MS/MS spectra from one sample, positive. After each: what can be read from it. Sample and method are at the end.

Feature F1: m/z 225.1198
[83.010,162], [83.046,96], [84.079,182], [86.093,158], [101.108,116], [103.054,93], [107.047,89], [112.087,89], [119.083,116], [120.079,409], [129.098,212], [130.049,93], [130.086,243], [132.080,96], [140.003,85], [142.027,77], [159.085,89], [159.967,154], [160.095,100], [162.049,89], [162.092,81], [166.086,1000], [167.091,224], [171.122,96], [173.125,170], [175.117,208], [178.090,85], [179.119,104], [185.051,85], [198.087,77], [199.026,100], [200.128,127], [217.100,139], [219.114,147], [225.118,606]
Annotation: Fragments with one fitting formula: 130.086 C6H12NO2+, 130.049 C5H8NO3+. Formula: undetermined. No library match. tR 74 s.

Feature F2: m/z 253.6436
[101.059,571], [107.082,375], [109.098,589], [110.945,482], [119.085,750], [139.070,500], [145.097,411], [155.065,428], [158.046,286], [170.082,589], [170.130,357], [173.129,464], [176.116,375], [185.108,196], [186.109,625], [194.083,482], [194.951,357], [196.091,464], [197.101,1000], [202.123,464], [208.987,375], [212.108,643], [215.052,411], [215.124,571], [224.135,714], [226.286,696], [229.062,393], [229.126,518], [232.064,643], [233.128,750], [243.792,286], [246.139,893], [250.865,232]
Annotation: Formula: undetermined. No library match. tR 380 s.

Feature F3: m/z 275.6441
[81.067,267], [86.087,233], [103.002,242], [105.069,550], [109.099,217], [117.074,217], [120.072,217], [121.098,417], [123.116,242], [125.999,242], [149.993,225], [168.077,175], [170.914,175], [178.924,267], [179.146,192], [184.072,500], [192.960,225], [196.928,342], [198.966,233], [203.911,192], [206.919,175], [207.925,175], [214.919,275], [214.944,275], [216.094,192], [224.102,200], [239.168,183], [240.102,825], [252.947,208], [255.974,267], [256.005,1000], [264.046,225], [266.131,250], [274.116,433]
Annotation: Formula: undetermined. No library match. tR 418 s.

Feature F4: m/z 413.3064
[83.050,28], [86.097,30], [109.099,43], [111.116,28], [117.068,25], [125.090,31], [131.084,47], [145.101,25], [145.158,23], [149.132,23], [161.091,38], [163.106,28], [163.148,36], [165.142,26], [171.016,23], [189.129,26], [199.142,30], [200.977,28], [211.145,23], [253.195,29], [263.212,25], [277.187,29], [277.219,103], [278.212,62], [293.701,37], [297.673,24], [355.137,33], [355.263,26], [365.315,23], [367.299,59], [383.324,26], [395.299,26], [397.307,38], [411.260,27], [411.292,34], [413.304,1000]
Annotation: Neutral losses: CH2O2 to 367.299. Fragments with one fitting formula: 161.091 C6H13N2O3+, 149.132 C11H17+, 145.158 C9H21O+, 131.084 C10H11+, 111.116 C8H15+. Formula: undetermined. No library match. tR 539 s.

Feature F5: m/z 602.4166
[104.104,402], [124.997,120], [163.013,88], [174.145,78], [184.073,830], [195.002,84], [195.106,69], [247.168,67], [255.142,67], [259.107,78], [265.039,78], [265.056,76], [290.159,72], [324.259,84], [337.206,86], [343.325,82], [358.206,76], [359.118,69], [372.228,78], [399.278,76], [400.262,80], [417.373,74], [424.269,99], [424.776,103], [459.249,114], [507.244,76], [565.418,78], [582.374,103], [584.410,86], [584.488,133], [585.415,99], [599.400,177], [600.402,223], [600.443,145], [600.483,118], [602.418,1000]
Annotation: Likely the lipid LPC 24:3 (C32H60NO7P, [M+H]+). tR 558 s.

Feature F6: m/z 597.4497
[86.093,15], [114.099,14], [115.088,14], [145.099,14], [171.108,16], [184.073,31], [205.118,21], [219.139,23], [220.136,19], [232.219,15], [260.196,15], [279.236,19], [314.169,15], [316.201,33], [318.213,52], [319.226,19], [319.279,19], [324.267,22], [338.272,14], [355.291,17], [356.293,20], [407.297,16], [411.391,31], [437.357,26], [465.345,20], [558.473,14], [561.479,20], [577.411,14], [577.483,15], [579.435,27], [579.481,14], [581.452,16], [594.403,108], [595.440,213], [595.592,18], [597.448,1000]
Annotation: Tentative composition C36H62NaO5+. Another ion of the same compound would help confirm this. tR 675 s.

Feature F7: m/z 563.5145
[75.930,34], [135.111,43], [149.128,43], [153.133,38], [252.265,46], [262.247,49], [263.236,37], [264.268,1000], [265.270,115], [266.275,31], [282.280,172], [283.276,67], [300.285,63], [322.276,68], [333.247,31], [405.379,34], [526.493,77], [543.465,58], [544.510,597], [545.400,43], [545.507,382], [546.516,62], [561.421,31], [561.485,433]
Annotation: A weak lead: Cer 35:4;O2, C35H63NO3, [M+NH4]+. tR 797 s.

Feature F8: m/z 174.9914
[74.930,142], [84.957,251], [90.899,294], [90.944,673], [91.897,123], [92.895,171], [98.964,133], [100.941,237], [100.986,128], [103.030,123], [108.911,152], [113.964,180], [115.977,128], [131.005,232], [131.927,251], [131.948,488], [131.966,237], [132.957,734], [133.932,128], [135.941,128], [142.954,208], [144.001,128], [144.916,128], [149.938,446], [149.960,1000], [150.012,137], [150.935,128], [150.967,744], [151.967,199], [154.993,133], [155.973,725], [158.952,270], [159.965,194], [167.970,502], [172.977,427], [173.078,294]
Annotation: Reads as inorganic or metal-containing ion. (p = 0.65). tR 898 s.

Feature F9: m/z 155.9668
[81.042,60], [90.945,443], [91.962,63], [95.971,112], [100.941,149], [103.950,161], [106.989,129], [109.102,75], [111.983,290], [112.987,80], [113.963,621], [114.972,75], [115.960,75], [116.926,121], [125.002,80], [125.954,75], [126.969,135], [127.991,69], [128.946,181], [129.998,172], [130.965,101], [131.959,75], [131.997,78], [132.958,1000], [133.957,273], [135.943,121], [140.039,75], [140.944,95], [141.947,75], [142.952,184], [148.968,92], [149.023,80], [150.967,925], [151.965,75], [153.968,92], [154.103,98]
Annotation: Reads as inorganic or metal-containing ion. (p = 0.65). tR 900 s.

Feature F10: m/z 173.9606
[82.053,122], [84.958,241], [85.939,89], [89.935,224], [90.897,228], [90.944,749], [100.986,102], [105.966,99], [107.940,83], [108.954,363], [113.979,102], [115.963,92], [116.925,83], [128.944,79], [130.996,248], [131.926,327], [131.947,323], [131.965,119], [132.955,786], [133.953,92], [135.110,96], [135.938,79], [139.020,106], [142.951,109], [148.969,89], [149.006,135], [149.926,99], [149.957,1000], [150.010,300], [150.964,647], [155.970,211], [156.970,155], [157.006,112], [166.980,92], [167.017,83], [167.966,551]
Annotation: Reads as inorganic or metal-containing ion. (p = 0.65). tR 902 s.

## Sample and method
Organism: Mus musculus
Acquired on: maXis
Study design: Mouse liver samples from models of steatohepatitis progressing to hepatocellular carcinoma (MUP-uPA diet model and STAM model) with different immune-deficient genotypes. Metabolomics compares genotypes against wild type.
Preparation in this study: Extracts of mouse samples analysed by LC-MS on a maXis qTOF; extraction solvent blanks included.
Model: MUP-uPA
Genotype: Iga knockout
Project: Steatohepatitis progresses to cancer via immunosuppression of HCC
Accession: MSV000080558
